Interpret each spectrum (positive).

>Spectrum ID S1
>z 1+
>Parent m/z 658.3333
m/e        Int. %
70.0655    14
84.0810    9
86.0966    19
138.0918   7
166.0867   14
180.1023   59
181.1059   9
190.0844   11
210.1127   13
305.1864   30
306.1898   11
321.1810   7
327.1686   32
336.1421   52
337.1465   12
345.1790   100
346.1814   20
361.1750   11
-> By mass alone: 138.0918 C8H12NO+, 86.0966 C5H12N+, 84.0810 C5H10N+, 70.0655 C4H8N+. Often a marker: 86.0966 (leucine or isoleucine immonium); isomers are possible. RT 3.1 min.

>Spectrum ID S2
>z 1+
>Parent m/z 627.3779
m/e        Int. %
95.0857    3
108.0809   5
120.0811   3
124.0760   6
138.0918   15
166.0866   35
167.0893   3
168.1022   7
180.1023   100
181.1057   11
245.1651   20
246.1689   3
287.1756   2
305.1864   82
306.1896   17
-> By mass alone: 138.0918 C8H12NO+, 124.0760 C7H10NO+. RT 3.1 min.

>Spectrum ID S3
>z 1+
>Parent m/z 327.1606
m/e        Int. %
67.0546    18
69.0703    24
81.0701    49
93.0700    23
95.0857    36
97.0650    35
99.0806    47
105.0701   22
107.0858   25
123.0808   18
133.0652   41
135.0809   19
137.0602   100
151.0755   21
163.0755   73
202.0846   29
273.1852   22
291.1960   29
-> By mass alone: 137.0602 C8H9O2+, 135.0809 C9H11O+, 123.0808 C8H11O+, 107.0858 C8H11+, 105.0701 C8H9+, 99.0806 C6H11O+, 97.0650 C6H9O+, 95.0857 C7H11+, 93.0700 C7H9+, 81.0701 C6H9+, 69.0703 C5H9+, 67.0546 C5H7+. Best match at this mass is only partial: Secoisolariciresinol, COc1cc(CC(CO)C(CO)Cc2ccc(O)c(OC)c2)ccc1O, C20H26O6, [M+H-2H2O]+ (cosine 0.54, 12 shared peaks). RT 3.2 min.

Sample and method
Species: Homo sapiens
MS platform: Q Exactive
This injection: method: Q Exactive, C18 reverse phase, positive mode; extract: methanol-water (1:1); material form: lyophilized; treatment: vegan diet; material: feces
Project: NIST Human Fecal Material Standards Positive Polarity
